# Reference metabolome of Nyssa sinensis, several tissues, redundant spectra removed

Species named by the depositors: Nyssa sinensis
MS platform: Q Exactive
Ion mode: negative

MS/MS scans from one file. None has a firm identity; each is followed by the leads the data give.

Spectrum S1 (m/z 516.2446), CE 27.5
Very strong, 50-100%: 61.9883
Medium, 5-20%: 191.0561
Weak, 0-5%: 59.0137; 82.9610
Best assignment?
Best ion formula, uncertain: C24H38NO11-. Confidence 0.65.
Peak assignments: 59.0137 = C2H3O2-; 191.0561 = C7H11O6-

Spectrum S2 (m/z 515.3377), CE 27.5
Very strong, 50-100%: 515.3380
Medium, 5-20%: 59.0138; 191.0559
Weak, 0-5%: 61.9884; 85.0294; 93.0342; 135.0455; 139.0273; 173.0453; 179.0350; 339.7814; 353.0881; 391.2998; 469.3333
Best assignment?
Best ion formula, uncertain: C31H47O6-. Confidence 0.71.
Peak assignments: 59.0138 = C2H3O2-; 85.0294 = C4H5O2-; 93.0342 = C6H5O-; 135.0455 = C8H7O2-; 173.0453 = C7H9O5-; 179.0350 = C9H7O4-; 191.0559 = C7H11O6-; 469.3333 = C30H45O4- (CH2O2 lost); 515.3380 = precursor

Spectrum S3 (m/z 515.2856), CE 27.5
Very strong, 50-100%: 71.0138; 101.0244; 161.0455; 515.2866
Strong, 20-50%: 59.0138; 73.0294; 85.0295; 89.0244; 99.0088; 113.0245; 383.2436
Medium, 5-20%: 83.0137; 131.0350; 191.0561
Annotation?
Ion C26H43O10-, likely [M-H]- of C26H44O10; structure open. Confidence 0.81.
Peak assignments: 59.0138 = C2H3O2-; 71.0138 = C3H3O2-; 73.0294 = C3H5O2-; 83.0137 = C4H3O2-; 85.0295 = C4H5O2-; 89.0244 = C3H5O3-; 99.0088 = C4H3O3-; 101.0244 = C4H5O3-; 113.0245 = C5H5O3-; 131.0350 = C5H7O4-; 161.0455 = C6H9O5-; 191.0561 = C7H11O6-; 383.2436 = C21H35O6-; 515.2866 = precursor
Chance of each structure for C26H44O10 [M-H]-: CC1CCC(C(C)(C)OC2OC(COC3OCC(O)C(O)C3O)C(O)C(O)C2O)CC2=C1CCC2C (10%); not listed (90%)

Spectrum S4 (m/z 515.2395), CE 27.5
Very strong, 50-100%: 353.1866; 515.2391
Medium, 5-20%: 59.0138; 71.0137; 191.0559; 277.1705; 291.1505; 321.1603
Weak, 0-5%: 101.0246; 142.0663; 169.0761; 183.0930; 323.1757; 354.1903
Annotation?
Ion C27H35N2O8-, likely [M-H]- of C27H36N2O8; structure open. Confidence 0.82.
Peak assignments: 59.0138 = C2H3O2-; 71.0137 = C3H3O2-; 101.0246 = C4H5O3-; 142.0663 = C10H8N-; 183.0930 = C12H11N2-; 191.0559 = C7H11O6-; 277.1705 = C19H21N2-; 291.1505 = C19H19N2O-; 321.1603 = C20H21N2O2-; 353.1866 = C21H25N2O3-; 515.2391 = precursor

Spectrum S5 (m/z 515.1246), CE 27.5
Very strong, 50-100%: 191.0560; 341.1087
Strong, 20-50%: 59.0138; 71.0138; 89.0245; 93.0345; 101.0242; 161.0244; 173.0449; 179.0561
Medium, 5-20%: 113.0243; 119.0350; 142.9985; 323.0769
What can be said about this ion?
Formula candidates: C18H27O17- 0.69. Assuming C18H27O17-: assigned ions: 341.1087 C12H21O11-, 323.0769 C15H15O8-, 191.0560 C7H11O6-, 179.0561 C6H11O6-, 161.0244 C9H5O3-, 142.9985 C5H3O5-, 119.0350 C4H7O4-, 113.0243 C5H5O3-, 101.0242 C4H5O3-, 93.0345 C6H5O-, 89.0245 C3H5O3-, 71.0138 C3H3O2-, 59.0138 C2H3O2-.

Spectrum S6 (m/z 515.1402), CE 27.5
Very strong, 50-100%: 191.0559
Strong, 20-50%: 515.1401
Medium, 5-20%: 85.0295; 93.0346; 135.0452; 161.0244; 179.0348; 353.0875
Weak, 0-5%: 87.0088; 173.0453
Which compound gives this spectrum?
Tentatively O=C(C=Cc1ccc(OC2OC(CO)C(O)C(O)C2O)c(O)c1)OC1CC(O)(C(=O)O)CC(O)C1O or a related isomer (C22H28O14, [M-H]-). Confidence 0.53.
Peak assignments: 85.0295 = C4H5O2-; 87.0088 = C3H3O3-; 93.0346 = C6H5O-; 135.0452 = C8H7O2-; 161.0244 = C9H5O3-; 179.0348 = C9H7O4-; 191.0559 = C7H11O6-; 353.0875 = C16H17O9-; 515.1401 = precursor
Chance of each structure for C22H28O14 [M-H]-: O=C(C=Cc1ccc(OC2OC(CO)C(O)C(O)C2O)c(O)c1)OC1CC(O)(C(=O)O)CC(O)C1O (34%); 4-O-(4-O-glucopyranosylcaffeoyl)quinic acid, O=C(C=Cc1ccc(OC2OC(CO)C(O)C(O)C2O)c(O)c1)OC1C(O)CC(O)(C(=O)O)CC1O (4%); not listed (62%)

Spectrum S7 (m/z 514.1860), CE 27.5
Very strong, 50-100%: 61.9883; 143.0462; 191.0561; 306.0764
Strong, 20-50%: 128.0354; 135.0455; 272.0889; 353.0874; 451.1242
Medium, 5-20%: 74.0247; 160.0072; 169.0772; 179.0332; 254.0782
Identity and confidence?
By mass alone: 143.0462 C5H7N2O3-, 128.0354 C5H6NO3-, 74.0247 C2H4NO2-. Possible markers: 74.0247 (glycinate).

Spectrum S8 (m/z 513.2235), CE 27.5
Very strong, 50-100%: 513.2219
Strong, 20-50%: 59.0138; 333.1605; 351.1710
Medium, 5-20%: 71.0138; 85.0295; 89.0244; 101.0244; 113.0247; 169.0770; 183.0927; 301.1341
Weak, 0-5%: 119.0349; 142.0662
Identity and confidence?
Precursor loses C6H10O5 to 351.1710, C6H12O6 to 333.1605. By mass alone: 142.0662 C10H8N-, 113.0247 C5H5O3-, 101.0244 C4H5O3-, 89.0244 C3H5O3-, 85.0295 C4H5O2-, 71.0138 C3H3O2-, 59.0138 C2H3O2-. Possible markers: 89.0244 (lactate).

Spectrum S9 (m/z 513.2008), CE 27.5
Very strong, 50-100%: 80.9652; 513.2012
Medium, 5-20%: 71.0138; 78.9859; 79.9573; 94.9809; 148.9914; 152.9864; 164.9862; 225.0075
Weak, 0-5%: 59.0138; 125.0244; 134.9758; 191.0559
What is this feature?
A weak lead: SQDG 12:0, C21H38O12S, [M-H]-. Confidence 0.67.
Peak assignments: 59.0138 = C2H3O2-; 71.0138 = C3H3O2-; 78.9859 = CH3O2S-; 80.9652 = HO3S-; 94.9809 = CH3O3S-; 125.0244 = C6H5O3-; 134.9758 = C3H3O4S-; 148.9914 = C4H5O4S-; 152.9864 = C3H5O5S-; 164.9862 = C4H5O5S-; 191.0559 = C7H11O6-; 225.0075 = C6H9O7S-; 513.2012 = precursor

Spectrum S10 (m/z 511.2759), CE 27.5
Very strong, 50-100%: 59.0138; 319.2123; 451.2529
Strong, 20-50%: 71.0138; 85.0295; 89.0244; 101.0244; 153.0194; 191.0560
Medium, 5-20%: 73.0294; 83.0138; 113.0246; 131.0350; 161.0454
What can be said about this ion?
The ion is C23H43O12-. Confidence 1.00.
Peak assignments: 59.0138 = C2H3O2-; 71.0138 = C3H3O2-; 73.0294 = C3H5O2-; 83.0138 = C4H3O2-; 85.0295 = C4H5O2-; 89.0244 = C3H5O3-; 101.0244 = C4H5O3-; 113.0246 = C5H5O3-; 131.0350 = C5H7O4-; 153.0194 = C7H5O4-; 161.0454 = C6H9O5-; 191.0560 = C7H11O6-; 319.2123 = C16H31O6-

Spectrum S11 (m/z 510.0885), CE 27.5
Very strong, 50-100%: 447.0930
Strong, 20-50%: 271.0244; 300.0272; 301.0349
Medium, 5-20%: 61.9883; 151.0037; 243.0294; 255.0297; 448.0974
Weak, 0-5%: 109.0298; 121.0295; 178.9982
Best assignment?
Best ion formula, uncertain: C21H20NO14-. Confidence 0.58.
Peak assignments: 243.0294 = C13H7O5-; 300.0272 = C15H8O7-•; 301.0349 = C15H9O7-

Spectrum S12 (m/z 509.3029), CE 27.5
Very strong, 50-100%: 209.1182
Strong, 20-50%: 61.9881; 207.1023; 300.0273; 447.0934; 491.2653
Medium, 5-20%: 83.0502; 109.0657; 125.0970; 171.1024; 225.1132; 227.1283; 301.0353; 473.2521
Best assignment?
By mass alone: 109.0657 C7H9O-, 83.0502 C5H7O-.

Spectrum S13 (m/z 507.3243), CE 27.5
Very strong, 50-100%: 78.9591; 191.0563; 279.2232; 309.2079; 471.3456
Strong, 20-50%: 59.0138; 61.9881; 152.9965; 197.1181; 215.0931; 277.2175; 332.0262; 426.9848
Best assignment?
The ion is C30H48ClO4-.

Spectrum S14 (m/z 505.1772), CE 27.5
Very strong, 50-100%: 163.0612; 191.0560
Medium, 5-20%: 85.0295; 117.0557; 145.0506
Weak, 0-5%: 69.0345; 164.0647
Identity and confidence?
By mass alone: 117.0557 C5H9O3-, 85.0295 C4H5O2-.

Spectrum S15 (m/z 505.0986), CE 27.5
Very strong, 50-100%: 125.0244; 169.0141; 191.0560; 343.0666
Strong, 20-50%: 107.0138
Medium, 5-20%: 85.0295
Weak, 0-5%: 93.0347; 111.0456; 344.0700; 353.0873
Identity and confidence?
Tentatively 4-Galloylchlorogenic acid, O=C(C=Cc1ccc(O)c(O)c1)OC1CC(O)(C(=O)O)CC(O)C1OC(=O)c1cc(O)c(O)c(O)c1 or a related isomer (C23H22O13, [M-H]-). Likely class: Organooxygen compounds. Confidence 0.52.
Peak assignments: 85.0295 = C4H5O2-; 93.0347 = C6H5O-; 125.0244 = C6H5O3-; 169.0141 = C7H5O5-; 191.0560 = C7H11O6-; 343.0666 = C14H15O10-
Chance of each structure for C23H22O13 [M-H]-: 4-Galloylchlorogenic acid, O=C(C=Cc1ccc(O)c(O)c1)OC1CC(O)(C(=O)O)CC(O)C1OC(=O)c1cc(O)c(O)c(O)c1 (39%); O=C(C=Cc1ccc(O)c(O)c1)OC1CCC(O)(C(=O)O)C(O)C1OC(=O)c1cc(O)c(O)c(O)c1 (6%); not listed (55%)

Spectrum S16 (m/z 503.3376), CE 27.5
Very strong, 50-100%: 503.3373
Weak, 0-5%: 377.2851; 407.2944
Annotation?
The ion is C30H47O6-.

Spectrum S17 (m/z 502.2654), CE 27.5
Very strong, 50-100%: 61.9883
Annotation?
Formula candidates: C24H40NO10- 0.81.

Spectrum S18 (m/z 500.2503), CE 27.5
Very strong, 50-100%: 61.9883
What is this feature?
Formula candidates: C24H38NO10- 0.84.

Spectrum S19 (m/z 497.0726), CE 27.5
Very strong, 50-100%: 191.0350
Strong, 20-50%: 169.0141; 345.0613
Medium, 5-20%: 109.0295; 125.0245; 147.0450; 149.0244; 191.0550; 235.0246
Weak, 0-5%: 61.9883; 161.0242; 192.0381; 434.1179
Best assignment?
Best ion formula, uncertain: C24H17O12-. Confidence 0.82.
Peak assignments: 109.0295 = C6H5O2-; 125.0245 = C6H5O3-; 147.0450 = C9H7O2-; 149.0244 = C8H5O3-; 169.0141 = C7H5O5-; 191.0350 = C10H7O4-; 235.0246 = C11H7O6-; 345.0613 = C17H13O8-

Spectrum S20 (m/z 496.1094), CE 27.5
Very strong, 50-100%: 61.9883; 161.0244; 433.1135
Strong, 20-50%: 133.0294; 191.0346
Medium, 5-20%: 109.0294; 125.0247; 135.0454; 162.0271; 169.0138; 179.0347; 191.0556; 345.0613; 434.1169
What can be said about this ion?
By mass alone: 125.0247 C6H5O3-, 109.0294 C6H5O2-.

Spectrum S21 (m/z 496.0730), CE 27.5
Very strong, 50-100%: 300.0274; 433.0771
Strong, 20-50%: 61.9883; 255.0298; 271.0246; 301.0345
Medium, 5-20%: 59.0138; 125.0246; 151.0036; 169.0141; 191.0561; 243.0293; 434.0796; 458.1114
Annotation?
By mass alone: 125.0246 C6H5O3-, 59.0138 C2H3O2-.

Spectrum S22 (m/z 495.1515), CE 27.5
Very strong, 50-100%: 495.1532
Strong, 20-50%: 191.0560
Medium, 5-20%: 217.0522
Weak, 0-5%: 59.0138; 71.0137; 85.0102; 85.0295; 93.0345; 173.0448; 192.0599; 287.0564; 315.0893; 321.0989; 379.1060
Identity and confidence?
By mass alone: 93.0345 C6H5O-, 85.0295 C4H5O2-, 59.0138 C2H3O2-.

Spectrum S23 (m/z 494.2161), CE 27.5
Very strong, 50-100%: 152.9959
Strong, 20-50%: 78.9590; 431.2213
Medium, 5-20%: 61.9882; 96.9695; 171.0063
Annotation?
Ion C21H37NO10P-, likely [M-H]- of C21H38NO10P; structure open. Confidence 0.83.
Peak assignments: 78.9590 = O3P-; 96.9695 = H2O4P-; 152.9959 = C3H6O5P-; 171.0063 = C3H8O6P-

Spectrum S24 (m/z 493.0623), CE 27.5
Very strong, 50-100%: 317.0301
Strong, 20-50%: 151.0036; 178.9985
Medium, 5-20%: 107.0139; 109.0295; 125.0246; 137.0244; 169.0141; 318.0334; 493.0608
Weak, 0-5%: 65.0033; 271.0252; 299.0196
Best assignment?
Tentatively Myricetin 3-glucuronide, O=C(O)C1OC(Oc2c(-c3cc(O)c(O)c(O)c3)oc3cc(O)cc(O)c3c2=O)C(O)C(O)C1O or a related isomer (C21H18O14, [M-H]-). Confidence 0.52.
Peak assignments: 109.0295 = C6H5O2-; 125.0246 = C6H5O3-; 137.0244 = C7H5O3-; 169.0141 = C7H5O5-; 317.0301 = C15H9O8-; 493.0608 = precursor
Chance of each structure for C21H18O14 [M-H]-: Myricetin 3-glucuronide, O=C(O)C1OC(Oc2c(-c3cc(O)c(O)c(O)c3)oc3cc(O)cc(O)c3c2=O)C(O)C(O)C1O (11%); not listed (89%)

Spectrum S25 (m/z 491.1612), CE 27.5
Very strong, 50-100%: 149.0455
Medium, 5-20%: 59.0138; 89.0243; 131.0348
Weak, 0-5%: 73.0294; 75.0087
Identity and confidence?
By mass alone: 89.0243 C3H5O3-, 59.0138 C2H3O2-. Formula candidates: C30H23N2O5- 0.38.

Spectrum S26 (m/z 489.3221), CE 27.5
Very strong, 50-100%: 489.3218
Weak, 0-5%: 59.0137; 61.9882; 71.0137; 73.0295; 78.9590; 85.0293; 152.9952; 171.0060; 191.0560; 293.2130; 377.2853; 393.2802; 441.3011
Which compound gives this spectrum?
By mass alone: 85.0293 C4H5O2-, 73.0295 C3H5O2-, 71.0137 C3H3O2-, 59.0137 C2H3O2-.

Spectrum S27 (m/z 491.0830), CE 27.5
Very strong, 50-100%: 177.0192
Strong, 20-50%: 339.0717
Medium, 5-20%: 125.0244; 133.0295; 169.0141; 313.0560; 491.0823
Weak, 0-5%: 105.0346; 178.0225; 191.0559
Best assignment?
Tentatively O=C(OCC1OC(Oc2cc3ccc(=O)oc3cc2O)C(O)C(O)C1O)c1cc(O)c(O)c(O)c1 or a related isomer (C22H20O13, [M-H]-). Likely class: Coumarins and derivatives. Confidence 0.50.
Peak assignments: 125.0244 = C6H5O3-; 133.0295 = C8H5O2-; 169.0141 = C7H5O5-; 177.0192 = C9H5O4-; 313.0560 = C13H13O9-; 339.0717 = C15H15O9-; 491.0823 = precursor

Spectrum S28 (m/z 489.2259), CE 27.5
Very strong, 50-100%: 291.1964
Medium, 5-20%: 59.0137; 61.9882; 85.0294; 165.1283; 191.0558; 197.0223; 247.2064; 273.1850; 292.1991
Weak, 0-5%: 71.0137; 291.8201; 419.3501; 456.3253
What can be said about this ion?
Ion C24H38ClO8-, likely [M+Cl]- of C24H38O8; structure open. Confidence 0.81.
Peak assignments: 59.0137 = C2H3O2-; 71.0137 = C3H3O2-; 85.0294 = C4H5O2-; 165.1283 = C11H17O-; 191.0558 = C7H11O6-; 197.0223 = C6H10ClO5-; 247.2064 = C17H27O-; 291.1964 = C18H27O3-

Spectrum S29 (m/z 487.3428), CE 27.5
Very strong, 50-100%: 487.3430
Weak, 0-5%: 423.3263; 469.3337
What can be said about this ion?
The ion is C30H47O5-. Likely class: Prenol lipids. Confidence 1.00.
Peak assignments: 423.3263 = C29H43O2- (CH2O2 + H2O lost); 469.3337 = C30H45O4- (H2O lost); 487.3430 = precursor
